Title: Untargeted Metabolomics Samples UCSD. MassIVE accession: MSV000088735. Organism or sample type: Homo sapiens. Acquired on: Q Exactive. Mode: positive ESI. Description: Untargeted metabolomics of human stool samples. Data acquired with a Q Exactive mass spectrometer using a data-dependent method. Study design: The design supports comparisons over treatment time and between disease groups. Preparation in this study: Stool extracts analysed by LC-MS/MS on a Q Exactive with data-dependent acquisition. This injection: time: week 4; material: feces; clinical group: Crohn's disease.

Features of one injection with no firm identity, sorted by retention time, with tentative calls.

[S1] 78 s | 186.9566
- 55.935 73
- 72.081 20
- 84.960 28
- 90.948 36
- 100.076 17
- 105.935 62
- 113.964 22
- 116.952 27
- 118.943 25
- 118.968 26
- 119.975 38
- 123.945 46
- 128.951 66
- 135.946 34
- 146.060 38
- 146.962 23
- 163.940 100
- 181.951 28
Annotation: Likely inorganic or metal-containing ion. Estimated probability 0.80.

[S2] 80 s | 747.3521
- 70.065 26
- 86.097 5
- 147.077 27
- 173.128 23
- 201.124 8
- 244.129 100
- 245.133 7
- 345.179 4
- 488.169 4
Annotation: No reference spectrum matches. No formula scored well. By mass alone: 173.128 C8H17N2O2+, 147.077 C5H11N2O3+, 86.097 C5H12N+, 70.065 C4H8N+. Commonly read as 70.065 (proline immonium), though other structures fit.

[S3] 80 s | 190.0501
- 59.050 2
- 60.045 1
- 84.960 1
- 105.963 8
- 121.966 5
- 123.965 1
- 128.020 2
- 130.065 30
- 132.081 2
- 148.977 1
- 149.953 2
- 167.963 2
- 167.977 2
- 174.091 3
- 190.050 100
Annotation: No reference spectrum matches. Candidate ion formulas, none certain: C10H8NO3+ (score 0.23, explains 26%). By mass alone: 130.065 C9H8N+. Commonly read as 130.065 (indole methylene), though other structures fit.

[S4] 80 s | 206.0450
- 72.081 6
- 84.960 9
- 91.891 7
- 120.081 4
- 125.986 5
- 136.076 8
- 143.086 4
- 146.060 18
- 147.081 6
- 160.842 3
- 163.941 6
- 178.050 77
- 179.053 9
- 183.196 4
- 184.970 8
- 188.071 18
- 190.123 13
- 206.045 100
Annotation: Probably not a sample metabolite as such: calcium adduct ion, CaC5H11N4ONa+. Estimated probability 0.52.

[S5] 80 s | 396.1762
- 70.065 15 "C4H8N+"
- 72.081 28 "C4H10N+"
- 84.081 8 "C5H10N+"
- 86.096 18 "C5H12N+"
- 120.081 25 "C8H10N+"
- 127.039 9 "C6H7O3+"
- 127.087 8 "C6H11N2O+"
- 136.076 32 "C8H10NO+"
- 154.139 7
- 165.054 17 "C9H9O3+"
- 182.081 14 "C9H12NO3+"
- 187.108 100 "C8H15N2O3+"
- 188.111 6
- 215.103 13 "C9H15N2O4+"
- 230.153 6
- 249.159 14 "C14H21N2O2+"
- 293.217 6
- 313.934 6
Annotation: Tentatively Asp-Val-Tyr, CC(C)C(NC(=O)C(N)CC(=O)O)C(=O)NC(Cc1ccc(O)cc1)C(=O)O or a related isomer (C18H25N3O7, [M+H]+). Class: Polypeptides. Estimated probability 0.58.
Possible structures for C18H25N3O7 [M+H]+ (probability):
Asp-Val-Tyr, CC(C)C(NC(=O)C(N)CC(=O)O)C(=O)NC(Cc1ccc(O)cc1)C(=O)O 0.58
Val-Asp-Tyr, CC(C)C(N)C(=O)NC(CC(=O)O)C(=O)NC(Cc1ccc(O)cc1)C(=O)O 0.06
other 0.36

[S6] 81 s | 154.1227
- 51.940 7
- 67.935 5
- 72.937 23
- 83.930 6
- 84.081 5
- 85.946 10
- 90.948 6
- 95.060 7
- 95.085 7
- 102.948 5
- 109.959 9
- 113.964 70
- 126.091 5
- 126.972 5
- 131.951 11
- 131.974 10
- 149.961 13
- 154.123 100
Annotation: Likely inorganic or metal-containing ion. Estimated probability 0.80.

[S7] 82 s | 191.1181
- 105.963 11
- 107.960 5
- 128.019 5
- 130.065 100 "C9H8N+ indolylmethyl (quinolinium)"
- 131.069 12
- 132.081 7 "C9H10N+ (piece *Cc1c[nH]c2ccccc12)"
- 149.953 4
- 174.092 11 "C11H12NO+"
Annotation: [M+H]+ of C11H14N2O, probably Tryptophanol, NC(CO)Cc1c[nH]c2ccccc12. Class: Indoles and derivatives. Estimated probability 0.72.
Possible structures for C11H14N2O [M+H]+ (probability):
Tryptophanol, NC(CO)Cc1c[nH]c2ccccc12 0.72
other 0.28

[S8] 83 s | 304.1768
- 70.065 5 "C4H8N+"
- 90.977 9
- 98.060 9 "C5H8NO+"
- 120.081 6 "C8H10N+"
- 200.107 5 "C13H14NO+"
- 217.134 24 "C13H17N2O+"
- 218.137 5
- 244.144 8 "C14H18N3O+"
- 245.128 95 "C14H17N2O2+"
- 246.132 15
- 287.150 19 "C15H19N4O2+"
- 304.177 100 "C15H22N5O2+ (precursor)"
Annotation: Tentatively N=C(N)NCCCC1NC(=O)C(Cc2ccccc2)NC1=O or a related isomer (C15H21N5O2, [M+H]+). Class: Carboxylic acids and derivatives. Estimated probability 0.52.
Possible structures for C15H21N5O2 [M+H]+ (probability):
N=C(N)NCCCC1NC(=O)C(Cc2ccccc2)NC1=O 0.44
other 0.56

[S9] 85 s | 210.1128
- 69.070 9 "C5H9+"
- 73.065 4 "C4H9O+"
- 96.044 81 "C5H6NO+"
- 97.048 4
- 141.102 7
- 210.113 100 "C11H16NO3+ (precursor)"
Annotation: Tentative composition C11H16NO3+. Estimated probability 0.58.
Possible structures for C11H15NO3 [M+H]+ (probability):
6-(4-oxo-1-pyridinyl)hexanoic acid, O=C(O)CCCCCn1ccc(=O)cc1 0.11
6-pyridin-3-yloxyhexanoic acid, O=C(O)CCCCCOc1cccnc1 0.05
other 0.84

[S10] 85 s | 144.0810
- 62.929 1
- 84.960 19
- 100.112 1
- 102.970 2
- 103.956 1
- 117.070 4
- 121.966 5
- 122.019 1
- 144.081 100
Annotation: Tentative composition C10H10N+.

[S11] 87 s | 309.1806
- 67.055 2 "C5H7+"
- 71.049 3 "C4H7O+"
- 84.081 32 "C5H10N+"
- 85.065 3 "C5H9O+"
- 86.096 6 "C5H12N+"
- 88.076 5 "C4H10NO+"
- 102.091 3 "C5H12NO+"
- 110.060 18 "C6H8NO+"
- 130.086 39 "C6H12NO2+"
- 131.090 3
- 154.123 4 "C9H16NO+"
- 175.034 6
- 182.118 2 "C10H16NO2+"
- 200.129 5 "C10H18NO3+"
- 239.139 4 "C12H19N2O3+"
- 251.091 3
- 267.113 4
- 309.181 100 "C16H25N2O4+ (precursor)"
Annotation: Tentative composition C16H25N2O4+. A better scan would help confirm this. Estimated probability 0.79.

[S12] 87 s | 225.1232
- 69.070 6 "C5H9+"
- 84.081 11 "C5H10N+"
- 90.977 50
- 111.055 24 "C5H7N2O+"
- 113.964 17
- 130.086 10 "C6H12NO2+"
- 134.097 95 "C9H12N+"
- 135.100 8
- 161.107 100 "C10H13N2+"
- 162.111 11
- 179.118 12 "C10H15N2O+"
- 180.101 7 "C10H14NO2+"
- 180.113 11
- 184.969 14
- 197.128 23 "C10H17N2O2+"
- 208.943 7
- 223.011 7
- 225.123 45 "C11H17N2O3+ (precursor)"
Annotation: C11H17N2O3+; most likely C11H16N2O3 as [M+H]+. No structure assigned. Class: Carboxylic acids and derivatives. Estimated probability 0.78.
Possible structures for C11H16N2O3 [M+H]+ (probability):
2-amino-6-(2-formylpyrrol-1-yl)hexanoic acid, NC(CCCCn1cccc1C=O)C(=O)O 0.30
O=CNC(CCCCn1cccc1)C(=O)O (in silico) 0.04
other 0.66

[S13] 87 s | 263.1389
- 70.065 100 "C4H8N+"
- 86.096 6 "C5H12N+"
- 91.891 4
- 148.097 5 "C6H14NO3+"
- 218.081 7 "C12H12NO3+"
- 218.139 7
- 221.014 8
- 223.029 22
- 263.138 21 "C14H19N2O3+ (precursor)"
Annotation: Likely Prolylyphenylalanine, O=C(O)C(Cc1ccccc1)NC(=O)C1CCCN1 or a close isomer (C14H18N2O3, [M+H]+). Estimated probability 0.72.
Possible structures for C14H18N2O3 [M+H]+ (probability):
Prolylyphenylalanine, O=C(O)C(Cc1ccccc1)NC(=O)C1CCCN1 0.72
other 0.28

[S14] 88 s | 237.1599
- 65.071 1
- 84.081 2 "C5H10N+"
- 87.044 3 "C4H7O2+"
- 89.060 5
- 90.977 10
- 99.894 1
- 115.858 1
- 120.081 8 "C8H10N+"
- 121.084 2
- 143.838 1
- 151.123 11 "C9H15N2+"
- 175.076 1
- 213.923 6
- 220.096 1
- 237.160 100 "C13H21N2O2+ (precursor)"
Annotation: Tentative composition C13H21N2O2+. Estimated probability 0.51.

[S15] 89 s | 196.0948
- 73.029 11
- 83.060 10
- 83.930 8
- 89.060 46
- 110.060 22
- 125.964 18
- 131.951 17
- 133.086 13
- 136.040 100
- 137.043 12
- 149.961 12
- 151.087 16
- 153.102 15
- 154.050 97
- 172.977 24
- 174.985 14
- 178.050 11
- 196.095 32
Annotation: The ion is C8H15NNaO3+. Another ion of the same compound would help confirm this. Much of the strong signal is not assigned to this ion.
